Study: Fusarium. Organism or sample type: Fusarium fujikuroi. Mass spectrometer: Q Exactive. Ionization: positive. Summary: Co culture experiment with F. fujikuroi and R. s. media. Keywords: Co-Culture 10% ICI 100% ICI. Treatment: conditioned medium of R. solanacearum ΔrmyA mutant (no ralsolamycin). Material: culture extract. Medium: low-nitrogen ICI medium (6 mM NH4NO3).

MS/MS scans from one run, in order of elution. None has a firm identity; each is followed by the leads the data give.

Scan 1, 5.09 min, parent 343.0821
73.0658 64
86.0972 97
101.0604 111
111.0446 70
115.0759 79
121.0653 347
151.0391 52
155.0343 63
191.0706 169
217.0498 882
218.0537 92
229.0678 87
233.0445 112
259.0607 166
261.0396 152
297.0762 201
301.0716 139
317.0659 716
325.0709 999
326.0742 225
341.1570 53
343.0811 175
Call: Ranked ion formulas (unconfirmed): C18H15O7+ (score 0.83, explains 79%). If C18H15O7+: fragments: 325.0709 C18H13O6+, 317.0659 C16H13O7+, 301.0716 C16H13O6+, 297.0762 C17H13O5+, 261.0396 C13H9O6+, 259.0607 C14H11O5+, 233.0445 C12H9O5+, 217.0498 C12H9O4+, 191.0706 C11H11O3+, 155.0343 C7H7O4+, 151.0391 C8H7O3+, 121.0653 C8H9O+, 111.0446 C6H7O2+.

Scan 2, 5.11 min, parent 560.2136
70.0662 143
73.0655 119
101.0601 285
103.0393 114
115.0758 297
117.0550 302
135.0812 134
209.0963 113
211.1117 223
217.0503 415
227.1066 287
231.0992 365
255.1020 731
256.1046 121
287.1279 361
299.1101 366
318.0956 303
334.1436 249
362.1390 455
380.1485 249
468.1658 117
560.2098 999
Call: Small ions: 135.0812 C9H11O+, 117.0550 C5H9O3+, 115.0758 C6H11O2+, 103.0393 C4H7O3+, 101.0601 C5H9O2+, 73.0655 C4H9O+.

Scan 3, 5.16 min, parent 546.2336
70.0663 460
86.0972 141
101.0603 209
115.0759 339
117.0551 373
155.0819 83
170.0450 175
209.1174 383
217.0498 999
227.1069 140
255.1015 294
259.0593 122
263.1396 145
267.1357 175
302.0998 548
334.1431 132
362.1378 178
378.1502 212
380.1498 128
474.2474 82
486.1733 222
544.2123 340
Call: Small ions: 155.0819 C7H11N2O2+, 117.0551 C5H9O3+, 115.0759 C6H11O2+, 101.0603 C5H9O2+, 86.0972 C5H12N+.

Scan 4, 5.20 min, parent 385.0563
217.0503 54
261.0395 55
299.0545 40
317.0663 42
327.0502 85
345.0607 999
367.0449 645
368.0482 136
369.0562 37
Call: Ranked ion formulas (unconfirmed): C19H13O9+ (score 0.85, explains 70%). If C19H13O9+: peaks explained: 367.0449 C19H11O8+, 327.0502 C17H11O7+, 261.0395 C13H9O6+, 217.0503 C12H9O4+.

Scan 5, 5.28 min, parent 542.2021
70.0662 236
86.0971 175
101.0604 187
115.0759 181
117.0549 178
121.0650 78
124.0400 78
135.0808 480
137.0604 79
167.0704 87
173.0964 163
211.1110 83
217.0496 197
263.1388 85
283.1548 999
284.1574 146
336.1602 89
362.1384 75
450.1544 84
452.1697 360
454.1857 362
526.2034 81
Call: Ranked ion formulas (unconfirmed): C28H32NO10+ (score 0.67, explains 84%). If C28H32NO10+: peaks explained: 336.1602 C21H22NO3+, 283.1548 C15H23O5+, 217.0496 C12H9O4+, 173.0964 C12H13O+, 167.0704 C9H11O3+, 137.0604 C8H9O2+, 135.0808 C9H11O+, 124.0400 C6H6NO2+, 121.0650 C8H9O+, 117.0549 C5H9O3+, 115.0759 C6H11O2+, 101.0604 C5H9O2+, 86.0971 C5H12N+, 70.0662 C4H8N+.

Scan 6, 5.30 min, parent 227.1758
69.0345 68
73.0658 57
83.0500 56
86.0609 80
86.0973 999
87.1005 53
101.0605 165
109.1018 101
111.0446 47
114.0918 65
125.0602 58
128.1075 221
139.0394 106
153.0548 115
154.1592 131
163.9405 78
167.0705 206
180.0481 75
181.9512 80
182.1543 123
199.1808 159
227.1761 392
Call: Best ion formula, uncertain: C12H23N2O2+. Class: Carboxylic acids and derivatives. (p = 0.87).
Assigned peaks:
- 69.0345 = C4H5O+ (C8H18N2O lost)
- 73.0658 = C4H9O+ (C8H14N2O lost)
- 83.0500 = C5H7O+ (C7H16N2O lost)
- 86.0609 = C4H8NO+ (C8H15NO lost)
- 86.0973 = C5H12N+ (C7H11NO2 lost)
- 101.0605 = C5H9O2+ (C7H14N2 lost)
- 109.1018 = C8H13+ (C4H10N2O2 lost)
- 111.0446 = C6H7O2+ (C6H16N2 lost)
- 114.0918 = C6H12NO+ (C6H11NO lost)
- 125.0602 = C7H9O2+ (C5H14N2 lost)
- 128.1075 = C7H14NO+ (C5H9NO lost)
- 154.1592 = C10H20N+ (C2H3NO2 lost)
- 182.1543 = C11H20NO+ (CH3NO lost)
- 199.1808 = C11H23N2O+ (CO lost)
- 227.1761 = precursor
Structure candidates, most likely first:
- Leucylleucine, CC(C)CC(N)C(=O)NC(CC(C)C)C(=O)O as [M+H-H2O]+ 25%
- Cyclo-(Leu-Ile), CCC(C)C1N=C(O)C(CC(C)C)N=C1O as [M+H]+ 5%
- other 70%

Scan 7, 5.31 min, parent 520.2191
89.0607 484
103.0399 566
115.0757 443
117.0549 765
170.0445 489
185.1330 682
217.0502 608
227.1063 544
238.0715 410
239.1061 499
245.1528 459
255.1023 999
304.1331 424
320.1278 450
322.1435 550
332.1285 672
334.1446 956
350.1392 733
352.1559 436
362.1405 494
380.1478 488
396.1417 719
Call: Small ions: 117.0549 C5H9O3+, 115.0757 C6H11O2+, 103.0399 C4H7O3+, 89.0607 C4H9O2+. Often a marker: 89.0607 (polyethylene glycol unit); isomers are possible.

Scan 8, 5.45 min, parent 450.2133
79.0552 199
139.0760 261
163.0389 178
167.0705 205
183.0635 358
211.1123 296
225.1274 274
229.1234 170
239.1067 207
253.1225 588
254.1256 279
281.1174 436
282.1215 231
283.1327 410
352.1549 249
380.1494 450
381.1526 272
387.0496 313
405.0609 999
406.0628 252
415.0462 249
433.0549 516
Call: Small ions: 79.0552 C6H7+.

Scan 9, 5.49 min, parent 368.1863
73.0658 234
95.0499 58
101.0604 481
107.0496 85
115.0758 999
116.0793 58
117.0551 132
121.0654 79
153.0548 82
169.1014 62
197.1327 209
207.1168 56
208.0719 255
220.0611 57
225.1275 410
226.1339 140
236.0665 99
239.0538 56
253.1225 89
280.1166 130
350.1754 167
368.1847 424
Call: Ranked ion formulas (unconfirmed): C22H26NO4+ (score 0.67, explains 68%). The first would be C22H25NO4 as [M+H]+. If C22H26NO4+: fragments: 350.1754 C22H24NO3+, 253.1225 C17H17O2+, 225.1275 C16H17O+, 220.0611 C11H10NO4+, 207.1168 C16H15+, 197.1327 C15H17+, 169.1014 C13H13+, 153.0548 C8H9O3+, 121.0654 C8H9O+, 117.0551 C5H9O3+, 115.0758 C6H11O2+, 107.0496 C7H7O+, 101.0604 C5H9O2+, 95.0499 C6H7O+, 73.0658 C4H9O+.

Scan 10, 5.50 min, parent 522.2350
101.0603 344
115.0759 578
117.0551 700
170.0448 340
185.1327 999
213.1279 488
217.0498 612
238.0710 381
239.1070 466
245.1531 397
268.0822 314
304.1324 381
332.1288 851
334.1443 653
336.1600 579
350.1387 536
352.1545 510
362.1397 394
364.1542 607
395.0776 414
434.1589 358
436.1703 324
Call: Small ions: 117.0551 C5H9O3+, 115.0759 C6H11O2+, 101.0603 C5H9O2+.

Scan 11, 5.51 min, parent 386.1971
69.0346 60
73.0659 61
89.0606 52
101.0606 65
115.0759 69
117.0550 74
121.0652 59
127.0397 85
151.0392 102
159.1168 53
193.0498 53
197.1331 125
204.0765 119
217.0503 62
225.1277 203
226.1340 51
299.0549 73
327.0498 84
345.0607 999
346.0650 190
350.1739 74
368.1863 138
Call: Small ions: 159.1168 C12H15+, 127.0397 C6H7O3+, 121.0652 C8H9O+, 117.0550 C5H9O3+, 115.0759 C6H11O2+, 101.0606 C5H9O2+, 89.0606 C4H9O2+.

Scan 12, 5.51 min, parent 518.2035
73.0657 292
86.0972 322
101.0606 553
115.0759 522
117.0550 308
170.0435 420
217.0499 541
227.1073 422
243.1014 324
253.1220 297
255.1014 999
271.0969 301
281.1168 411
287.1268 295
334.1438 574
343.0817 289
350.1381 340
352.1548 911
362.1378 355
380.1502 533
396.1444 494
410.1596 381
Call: Small ions: 117.0550 C5H9O3+, 115.0759 C6H11O2+, 101.0606 C5H9O2+, 86.0972 C5H12N+, 73.0657 C4H9O+. Often a marker: 86.0972 (leucine or isoleucine immonium); isomers are possible.

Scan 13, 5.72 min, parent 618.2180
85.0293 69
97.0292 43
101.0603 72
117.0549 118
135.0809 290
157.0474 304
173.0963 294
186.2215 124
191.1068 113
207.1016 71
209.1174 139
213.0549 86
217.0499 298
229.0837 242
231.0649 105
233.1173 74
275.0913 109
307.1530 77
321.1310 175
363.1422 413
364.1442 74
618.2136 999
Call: Small ions: 135.0809 C9H11O+, 117.0549 C5H9O3+, 101.0603 C5H9O2+, 97.0292 C5H5O2+, 85.0293 C4H5O2+.

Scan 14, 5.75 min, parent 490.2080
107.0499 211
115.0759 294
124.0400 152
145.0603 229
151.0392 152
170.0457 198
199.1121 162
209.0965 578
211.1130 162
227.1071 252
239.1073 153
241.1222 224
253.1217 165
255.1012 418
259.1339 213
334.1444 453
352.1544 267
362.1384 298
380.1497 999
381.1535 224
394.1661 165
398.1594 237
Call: Small ions: 124.0400 C6H6NO2+, 115.0759 C6H11O2+, 107.0499 C7H7O+.

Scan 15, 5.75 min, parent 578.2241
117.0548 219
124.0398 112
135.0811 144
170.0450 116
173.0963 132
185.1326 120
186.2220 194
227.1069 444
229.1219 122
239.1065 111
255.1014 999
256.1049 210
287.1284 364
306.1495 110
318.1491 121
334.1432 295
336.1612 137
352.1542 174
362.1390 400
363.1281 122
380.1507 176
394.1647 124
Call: Small ions: 135.0811 C9H11O+, 124.0398 C6H6NO2+, 117.0548 C5H9O3+.

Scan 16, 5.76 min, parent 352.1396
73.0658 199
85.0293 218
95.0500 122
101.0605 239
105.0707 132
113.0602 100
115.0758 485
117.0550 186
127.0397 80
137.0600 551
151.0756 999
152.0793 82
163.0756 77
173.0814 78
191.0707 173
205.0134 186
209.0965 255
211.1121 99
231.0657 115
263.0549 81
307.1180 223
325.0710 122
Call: Ranked ion formulas (unconfirmed): C17H22NO7+ (score 0.51, explains 93%). If C17H22NO7+: main product ions: 307.1180 C16H19O6+, 263.0549 C13H11O6+, 231.0657 C13H11O4+, 211.1121 C15H15O+, 209.0965 C15H13O+, 191.0707 C11H11O3+, 173.0814 C8H13O4+, 163.0756 C10H11O2+, 151.0756 C9H11O2+, 137.0600 C8H9O2+, 127.0397 C6H7O3+, 117.0550 C5H9O3+, 115.0758 C6H11O2+, 113.0602 C6H9O2+, 105.0707 C8H9+, 101.0605 C5H9O2+, 95.0500 C6H7O+, 85.0293 C4H5O2+, 73.0658 C4H9O+.

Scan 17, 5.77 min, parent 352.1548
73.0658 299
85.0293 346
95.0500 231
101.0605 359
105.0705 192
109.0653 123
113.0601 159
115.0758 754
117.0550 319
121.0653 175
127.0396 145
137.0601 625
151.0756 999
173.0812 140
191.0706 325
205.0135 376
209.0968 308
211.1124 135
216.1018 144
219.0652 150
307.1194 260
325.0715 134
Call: Ranked ion formulas (unconfirmed): C21H22NO4+ (score 0.88, explains 85%). The first would be C21H21NO4 as [M+H]+. If C21H22NO4+: fragment formulas: 219.0652 C12H11O4+, 216.1018 C13H14NO2+, 211.1124 C15H15O+, 209.0968 C15H13O+, 191.0706 C11H11O3+, 173.0812 C8H13O4+, 151.0756 C9H11O2+, 137.0601 C8H9O2+, 127.0396 C6H7O3+, 121.0653 C8H9O+, 117.0550 C5H9O3+, 115.0758 C6H11O2+, 113.0601 C6H9O2+, 109.0653 C7H9O+, 105.0705 C8H9+, 101.0605 C5H9O2+, 95.0500 C6H7O+, 85.0293 C4H5O2+, 73.0658 C4H9O+.

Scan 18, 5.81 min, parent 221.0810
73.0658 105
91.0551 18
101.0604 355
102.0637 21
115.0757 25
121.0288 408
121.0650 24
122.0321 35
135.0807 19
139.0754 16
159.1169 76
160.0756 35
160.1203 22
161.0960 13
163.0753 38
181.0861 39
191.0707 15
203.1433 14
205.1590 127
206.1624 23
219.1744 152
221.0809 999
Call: Ion C12H13O4+, likely [M+H]+ of C12H12O4; structure open. A better scan would help confirm this. (p = 0.75).
Assigned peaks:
- 73.0658 = C4H9O+ (C8H4O3 lost)
- 91.0551 = C7H7+ (C5H6O4 lost)
- 101.0604 = C5H9O2+ (C7H4O2 lost)
- 121.0288 = C7H5O2+ (C5H8O2 lost)
- 121.0650 = C8H9O+ (C4H4O3 lost)
- 135.0807 = C9H11O+ (C3H2O3 lost)
- 163.0753 = C10H11O2+ (C2H2O2 lost)
- 221.0809 = precursor

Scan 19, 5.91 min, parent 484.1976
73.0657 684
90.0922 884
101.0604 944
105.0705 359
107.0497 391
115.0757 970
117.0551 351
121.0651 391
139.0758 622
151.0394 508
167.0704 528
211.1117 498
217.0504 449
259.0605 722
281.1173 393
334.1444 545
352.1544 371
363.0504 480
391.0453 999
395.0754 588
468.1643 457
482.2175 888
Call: Small ions: 121.0651 C8H9O+, 117.0551 C5H9O3+, 115.0757 C6H11O2+, 107.0497 C7H7O+, 105.0705 C8H9+, 101.0604 C5H9O2+, 90.0922 C4H12NO+, 73.0657 C4H9O+.

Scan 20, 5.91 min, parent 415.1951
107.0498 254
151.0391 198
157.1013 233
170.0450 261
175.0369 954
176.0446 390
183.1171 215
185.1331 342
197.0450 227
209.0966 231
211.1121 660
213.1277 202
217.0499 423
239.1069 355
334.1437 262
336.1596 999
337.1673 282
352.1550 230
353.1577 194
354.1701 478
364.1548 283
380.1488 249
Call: Small ions: 157.1013 C12H13+, 107.0498 C7H7O+.

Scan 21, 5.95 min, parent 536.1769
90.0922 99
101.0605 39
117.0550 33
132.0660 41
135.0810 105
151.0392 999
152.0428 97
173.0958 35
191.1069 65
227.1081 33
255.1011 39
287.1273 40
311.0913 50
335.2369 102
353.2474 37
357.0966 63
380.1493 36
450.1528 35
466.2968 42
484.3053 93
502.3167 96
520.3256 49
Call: Small ions: 135.0810 C9H11O+, 90.0922 C4H12NO+.

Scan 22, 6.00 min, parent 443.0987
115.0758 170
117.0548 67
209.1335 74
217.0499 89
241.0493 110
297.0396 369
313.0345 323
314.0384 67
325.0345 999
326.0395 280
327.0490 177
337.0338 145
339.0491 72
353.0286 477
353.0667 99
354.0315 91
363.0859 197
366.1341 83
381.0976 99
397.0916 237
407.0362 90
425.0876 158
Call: Small ions: 117.0548 C5H9O3+, 115.0758 C6H11O2+.
